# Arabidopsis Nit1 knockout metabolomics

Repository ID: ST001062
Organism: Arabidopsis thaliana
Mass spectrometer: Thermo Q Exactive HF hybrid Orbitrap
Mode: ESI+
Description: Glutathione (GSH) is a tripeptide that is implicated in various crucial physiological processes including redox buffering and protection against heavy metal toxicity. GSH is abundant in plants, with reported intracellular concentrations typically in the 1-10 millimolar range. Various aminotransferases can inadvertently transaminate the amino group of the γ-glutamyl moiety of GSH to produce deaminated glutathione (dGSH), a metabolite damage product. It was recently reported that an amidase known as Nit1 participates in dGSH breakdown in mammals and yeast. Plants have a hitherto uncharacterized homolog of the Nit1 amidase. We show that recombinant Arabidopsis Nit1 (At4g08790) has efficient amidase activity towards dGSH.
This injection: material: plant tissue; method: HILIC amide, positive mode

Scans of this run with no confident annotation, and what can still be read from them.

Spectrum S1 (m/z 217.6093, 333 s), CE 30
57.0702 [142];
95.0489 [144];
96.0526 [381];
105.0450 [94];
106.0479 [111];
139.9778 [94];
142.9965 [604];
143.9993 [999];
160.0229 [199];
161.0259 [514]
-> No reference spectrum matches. No confident formula.

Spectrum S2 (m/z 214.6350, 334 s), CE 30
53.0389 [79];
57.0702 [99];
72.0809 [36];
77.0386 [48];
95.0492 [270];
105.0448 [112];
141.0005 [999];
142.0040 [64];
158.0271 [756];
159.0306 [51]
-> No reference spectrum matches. No confident formula.

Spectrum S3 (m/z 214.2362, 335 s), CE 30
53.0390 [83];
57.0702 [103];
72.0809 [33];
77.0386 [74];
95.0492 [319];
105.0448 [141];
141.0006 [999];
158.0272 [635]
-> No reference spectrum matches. No confident formula. The spectrum may be mixed.

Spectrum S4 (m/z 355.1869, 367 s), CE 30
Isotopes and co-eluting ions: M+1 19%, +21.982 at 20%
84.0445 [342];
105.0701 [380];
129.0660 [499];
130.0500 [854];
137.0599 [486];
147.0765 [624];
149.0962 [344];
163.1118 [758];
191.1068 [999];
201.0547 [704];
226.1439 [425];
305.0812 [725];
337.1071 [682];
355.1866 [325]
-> C17H27N2O6+; most likely C17H26N2O6 as [M+H]+. No structure assigned. This scan alone may not settle the call.
Assigned peaks: 84.0445 = C4H6NO+ | 105.0701 = C8H9+ | 129.0660 = C5H9N2O2+ | 130.0500 = C5H8NO3+ | 137.0599 = C8H9O2+ | 147.0765 = C5H11N2O3+ | 149.0962 = C10H13O+ | 163.1118 = C11H15O+ (loss of C6H12N2O5) | 191.1068 = C12H15O2+ (loss of C5H12N2O4) | 226.1439 = C12H20NO3+ (loss of C5H7NO3) | 355.1866 = precursor

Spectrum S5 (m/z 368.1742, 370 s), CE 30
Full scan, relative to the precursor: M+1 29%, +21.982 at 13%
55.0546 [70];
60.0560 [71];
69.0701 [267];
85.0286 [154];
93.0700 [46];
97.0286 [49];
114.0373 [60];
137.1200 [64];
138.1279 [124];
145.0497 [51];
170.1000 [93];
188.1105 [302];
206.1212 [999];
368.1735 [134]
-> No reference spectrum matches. Formula candidates: C15H30NO7S+ (89% of fragment height). Precursor loses C6H10O5 to 206.1212, C6H12O6 to 188.1105. By mass alone: 145.0497 C6H9O4+, 138.1279 C9H16N+, 85.0286 C4H5O2+, 69.0701 C5H9+, 55.0546 C4H7+.

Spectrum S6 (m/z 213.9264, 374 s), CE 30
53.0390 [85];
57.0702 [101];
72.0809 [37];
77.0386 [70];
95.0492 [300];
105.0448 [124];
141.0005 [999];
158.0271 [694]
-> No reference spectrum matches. No confident formula. The spectrum may be mixed.

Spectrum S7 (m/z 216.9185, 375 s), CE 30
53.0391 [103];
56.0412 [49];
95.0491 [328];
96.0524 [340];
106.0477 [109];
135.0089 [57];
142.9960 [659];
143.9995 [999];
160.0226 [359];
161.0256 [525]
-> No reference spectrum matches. No confident formula.

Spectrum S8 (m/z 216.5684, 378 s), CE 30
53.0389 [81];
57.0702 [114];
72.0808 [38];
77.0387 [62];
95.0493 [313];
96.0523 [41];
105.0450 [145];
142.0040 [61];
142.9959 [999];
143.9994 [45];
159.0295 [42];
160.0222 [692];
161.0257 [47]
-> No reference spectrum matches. No confident formula. The spectrum may be mixed.

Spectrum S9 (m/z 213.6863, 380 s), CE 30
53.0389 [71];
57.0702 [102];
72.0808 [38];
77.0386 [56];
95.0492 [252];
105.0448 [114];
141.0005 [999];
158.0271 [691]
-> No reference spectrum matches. No confident formula.

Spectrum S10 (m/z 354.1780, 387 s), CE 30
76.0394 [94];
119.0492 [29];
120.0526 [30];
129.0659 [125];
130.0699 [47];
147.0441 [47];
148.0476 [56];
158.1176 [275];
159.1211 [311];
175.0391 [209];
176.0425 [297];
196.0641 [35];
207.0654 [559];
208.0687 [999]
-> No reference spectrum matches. No confident formula. By mass alone: 158.1176 C8H16NO2+, 129.0659 C5H9N2O2+, 76.0394 C2H6NO2+. The spectrum may be mixed.

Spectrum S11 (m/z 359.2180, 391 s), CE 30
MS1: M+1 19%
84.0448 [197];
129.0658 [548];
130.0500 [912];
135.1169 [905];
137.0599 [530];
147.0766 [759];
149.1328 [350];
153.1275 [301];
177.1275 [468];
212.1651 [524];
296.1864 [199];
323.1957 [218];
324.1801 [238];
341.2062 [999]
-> C17H31N2O6+; most likely C17H30N2O6 as [M+H]+. No structure assigned. Class: Carboxylic acids and derivatives.
Assigned peaks: 84.0448 = C4H6NO+ | 129.0658 = C5H9N2O2+ | 130.0500 = C5H8NO3+ | 135.1169 = C10H15+ | 137.0599 = C8H9O2+ | 147.0766 = C5H11N2O3+ | 149.1328 = C11H17+ | 153.1275 = C10H17O+ | 177.1275 = C12H17O+ (loss of C5H14N2O5) | 212.1651 = C12H22NO2+ (loss of C5H9NO4) | 296.1864 = C16H26NO4+ (loss of CH5NO2) | 324.1801 = C17H26NO5+ (loss of H2O + NH3)
Structure candidates for C17H30N2O6 [M+H]+, most likely first: CC(=O)CCCCCCCC(O)CC(=O)NC(CCC(N)=O)C(=O)O (in silico), p=0.13 | none of these, p=0.87

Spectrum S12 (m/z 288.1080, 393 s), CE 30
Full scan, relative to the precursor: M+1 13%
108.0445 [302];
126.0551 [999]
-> C12H18NO7+; most likely C12H17NO7 as [M+H]+. No structure assigned.
Assigned peaks: 108.0445 = C6H6NO+ (loss of C6H12O6) | 126.0551 = C6H8NO2+ (loss of C6H10O5)

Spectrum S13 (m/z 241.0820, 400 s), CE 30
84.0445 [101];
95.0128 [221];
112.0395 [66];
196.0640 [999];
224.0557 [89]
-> C10H13N2O5+; most likely C10H12N2O5 as [M+H]+. No structure assigned. Some main peaks are unassigned, so the spectrum may be mixed. The spectrum may be mixed.

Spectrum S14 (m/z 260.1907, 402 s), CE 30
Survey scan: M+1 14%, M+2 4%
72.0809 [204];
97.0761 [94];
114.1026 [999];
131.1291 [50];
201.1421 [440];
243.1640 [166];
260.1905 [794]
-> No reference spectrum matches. Formula candidates: C11H26N5S+ (97% of fragment height). The first would be C11H25N5S as [M+H]+. Assuming C11H26N5S+: assigned ions: 243.1640 C11H23N4S+, 201.1421 C10H21N2S+, 131.1291 C5H15N4+, 114.1026 C5H12N3+, 97.0761 C5H9N2+, 72.0809 C4H10N+. Precursor loses NH3 to 243.1640.

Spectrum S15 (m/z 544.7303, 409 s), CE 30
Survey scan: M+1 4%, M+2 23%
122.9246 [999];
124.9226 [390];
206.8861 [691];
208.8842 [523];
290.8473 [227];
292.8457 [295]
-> Likely inorganic or metal-containing ion.

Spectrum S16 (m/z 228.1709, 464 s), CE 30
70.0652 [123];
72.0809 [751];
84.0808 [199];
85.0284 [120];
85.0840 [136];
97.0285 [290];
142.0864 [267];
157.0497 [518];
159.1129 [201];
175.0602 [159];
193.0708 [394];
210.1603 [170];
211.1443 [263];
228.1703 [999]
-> Tentative composition C11H22N3O2+. The spectrum may be mixed.
Assigned peaks: 70.0652 = C4H8N+ (loss of C7H14N2O2) | 72.0809 = C4H10N+ (loss of C7H12N2O2) | 84.0808 = C5H10N+ (loss of C6H12N2O2) | 85.0284 = C4H5O2+ (loss of C7H17N3) | 97.0285 = C5H5O2+ (loss of C6H17N3) | 142.0864 = C7H12NO2+ (loss of C4H10N2) | 159.1129 = C7H15N2O2+ (loss of C4H7N) | 210.1603 = C11H20N3O+ (loss of H2O) | 211.1443 = C11H19N2O2+ (loss of NH3) | 228.1703 = precursor

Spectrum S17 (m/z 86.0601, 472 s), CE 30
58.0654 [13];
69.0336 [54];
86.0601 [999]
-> C4H8NO+; most likely C4H7NO as [M+H]+. No structure assigned.
Assigned peaks: 58.0654 = C3H8N+ (loss of CO) | 69.0336 = C4H5O+ (loss of NH3) | 86.0601 = precursor

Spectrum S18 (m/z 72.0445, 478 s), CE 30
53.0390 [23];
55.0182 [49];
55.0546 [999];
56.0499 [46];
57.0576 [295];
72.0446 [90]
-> Tentative composition C3H6NO+.

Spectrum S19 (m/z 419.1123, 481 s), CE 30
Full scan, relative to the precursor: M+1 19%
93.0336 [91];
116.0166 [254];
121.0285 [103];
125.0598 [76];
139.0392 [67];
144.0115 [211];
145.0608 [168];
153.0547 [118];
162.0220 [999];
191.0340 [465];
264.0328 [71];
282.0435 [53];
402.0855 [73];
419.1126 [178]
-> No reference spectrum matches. Formula candidates: C16H23N2O9S+ (87% of fragment height). The first would be C16H22N2O9S as [M+H]+. Assuming C16H23N2O9S+: peaks explained: 402.0855 C16H20NO9S+, 282.0435 C12H12NO5S+, 191.0340 C10H7O4+, 162.0220 C5H8NO3S+, 153.0547 C8H9O3+, 145.0608 C5H9N2O3+, 144.0115 C5H6NO2S+, 139.0392 C7H7O3+, 125.0598 C7H9O2+, 121.0285 C7H5O2+, 116.0166 C4H6NOS+, 93.0336 C6H5O+.

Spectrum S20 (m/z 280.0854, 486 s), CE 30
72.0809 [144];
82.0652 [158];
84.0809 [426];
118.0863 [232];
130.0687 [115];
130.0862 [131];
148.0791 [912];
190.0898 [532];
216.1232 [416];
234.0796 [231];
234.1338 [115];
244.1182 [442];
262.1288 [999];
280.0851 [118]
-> C10H18NO6S+; most likely C10H17NO6S as [M+H]+. No structure assigned. The spectrum may be mixed.
Assigned peaks: 72.0809 = C4H10N+ | 82.0652 = C5H8N+ (loss of C5H10O6S) | 84.0809 = C5H10N+ (loss of C5H8O6S) | 118.0863 = C5H12NO2+ (loss of C5H6O4S) | 130.0687 = C6H12NS+ (loss of C4H6O6) | 130.0862 = C6H12NO2+ (loss of C4H6O4S) | 148.0791 = C6H14NOS+ (loss of C4H4O5) | 190.0898 = C8H16NO2S+ (loss of C2H2O4) | 216.1232 = C10H18NO4+ (loss of O2S) | 234.0796 = C9H16NO4S+ (loss of CH2O2) | 280.0851 = precursor

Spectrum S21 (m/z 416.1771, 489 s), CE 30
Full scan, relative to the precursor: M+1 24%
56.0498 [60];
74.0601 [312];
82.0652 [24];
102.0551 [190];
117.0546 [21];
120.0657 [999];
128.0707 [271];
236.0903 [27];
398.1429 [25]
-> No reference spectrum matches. Formula candidates: C15H30NO12+ (90% of fragment height). By mass alone: 128.0707 C6H10NO2+, 120.0657 C4H10NO3+, 102.0551 C4H8NO2+, 74.0601 C3H8NO+, 56.0498 C3H6N+.

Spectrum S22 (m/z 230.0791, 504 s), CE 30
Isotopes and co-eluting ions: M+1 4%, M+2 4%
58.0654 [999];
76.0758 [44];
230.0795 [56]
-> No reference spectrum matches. Formula candidates: C6H17NO6P+ (87% of fragment height); C11H13NNaO3+ (87% of fragment height). The first would be C6H16NO6P as [M+H]+. Assuming C6H17NO6P+: main product ions: 76.0758 C3H10NO+, 58.0654 C3H8N+.

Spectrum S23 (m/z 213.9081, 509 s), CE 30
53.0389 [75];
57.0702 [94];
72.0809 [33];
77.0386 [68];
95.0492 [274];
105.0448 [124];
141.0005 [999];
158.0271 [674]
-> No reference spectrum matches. No confident formula. The spectrum may be mixed.

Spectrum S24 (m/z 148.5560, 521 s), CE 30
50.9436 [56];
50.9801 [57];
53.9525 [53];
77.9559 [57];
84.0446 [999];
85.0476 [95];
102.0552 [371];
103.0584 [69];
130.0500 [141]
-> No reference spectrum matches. No confident formula. The spectrum may be mixed.

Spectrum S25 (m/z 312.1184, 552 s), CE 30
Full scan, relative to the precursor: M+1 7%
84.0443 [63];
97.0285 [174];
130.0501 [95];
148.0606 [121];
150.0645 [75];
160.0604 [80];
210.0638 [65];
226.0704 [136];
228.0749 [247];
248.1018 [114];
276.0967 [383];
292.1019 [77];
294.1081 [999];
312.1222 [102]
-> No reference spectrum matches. Formula candidates: C9H24NNaO7P+ (66% of fragment height). Precursor loses H2O to 294.1081, 2 H2O to 276.0967, CH2O2 + H2O to 248.1018. By mass alone: 160.0604 C6H10NO4+, 148.0606 C5H10NO4+, 130.0501 C5H8NO3+, 97.0285 C5H5O2+, 84.0443 C4H6NO+.

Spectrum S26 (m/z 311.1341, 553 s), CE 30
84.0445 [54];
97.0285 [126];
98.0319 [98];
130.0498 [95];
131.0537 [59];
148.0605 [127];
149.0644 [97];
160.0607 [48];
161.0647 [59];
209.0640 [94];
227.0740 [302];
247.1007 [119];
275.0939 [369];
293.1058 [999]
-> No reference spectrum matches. No confident formula. By mass alone: 148.0605 C5H10NO4+, 130.0498 C5H8NO3+, 97.0285 C5H5O2+, 84.0445 C4H6NO+. The spectrum may be mixed.

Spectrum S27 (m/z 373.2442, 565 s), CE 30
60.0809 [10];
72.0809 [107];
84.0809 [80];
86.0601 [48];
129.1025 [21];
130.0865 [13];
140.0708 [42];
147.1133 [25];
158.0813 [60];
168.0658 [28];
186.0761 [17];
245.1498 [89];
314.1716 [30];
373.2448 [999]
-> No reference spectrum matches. Formula candidates: C17H33N4O5+ (100% of fragment height). Precursor loses C3H9N to 314.1716. By mass alone: 168.0658 C8H10NO3+, 158.0813 C7H12NO3+, 147.1133 C6H15N2O2+, 140.0708 C7H10NO2+, 130.0865 C6H12NO2+, 129.1025 C6H13N2O+, 86.0601 C4H8NO+, 84.0809 C5H10N+, 72.0809 C4H10N+, 60.0809 C3H10N+.

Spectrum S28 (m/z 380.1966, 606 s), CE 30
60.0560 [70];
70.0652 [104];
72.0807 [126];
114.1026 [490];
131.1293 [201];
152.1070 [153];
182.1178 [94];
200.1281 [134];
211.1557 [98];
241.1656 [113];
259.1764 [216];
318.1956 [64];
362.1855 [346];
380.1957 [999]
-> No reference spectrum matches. Formula candidates: C14H30N5O5S+ (100% of fragment height). The first would be C14H29N5O5S as [M+H]+. Assuming C14H30N5O5S+: fragment formulas: 362.1855 C14H28N5O4S+, 318.1956 C13H28N5O2S+, 259.1764 C11H23N4O3+, 241.1656 C11H21N4O2+, 211.1557 C10H19N4O+, 200.1281 C10H18NO3+, 182.1178 C10H16NO2+, 152.1070 C9H14NO+, 131.1293 C5H15N4+, 114.1026 C5H12N3+, 72.0807 C4H10N+, 70.0652 C4H8N+. Precursor loses H2O to 362.1855.

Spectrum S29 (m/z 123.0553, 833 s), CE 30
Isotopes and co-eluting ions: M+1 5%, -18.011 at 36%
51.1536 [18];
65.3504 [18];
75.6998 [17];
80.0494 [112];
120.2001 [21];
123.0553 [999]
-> Tentatively Nicotinamide, NC(=O)c1cccnc1 (C6H6N2O, [M+H]+). This scan alone may not settle the call.
Assigned peaks: 80.0494 = C5H6N+ (loss of HNCO) | 123.0553 = precursor
Structure candidates for C6H6N2O [M+H]+, most likely first: Nicotinamide, NC(=O)c1cccnc1, p=0.53 | Isonicotinamide, NC(=O)c1ccncc1, p=0.14 | none of these, p=0.33

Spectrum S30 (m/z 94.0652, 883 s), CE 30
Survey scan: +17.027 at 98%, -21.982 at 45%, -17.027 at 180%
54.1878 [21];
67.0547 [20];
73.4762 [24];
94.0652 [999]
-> Composition C6H8N+; not identified further. Another ion of the same compound would help confirm this.
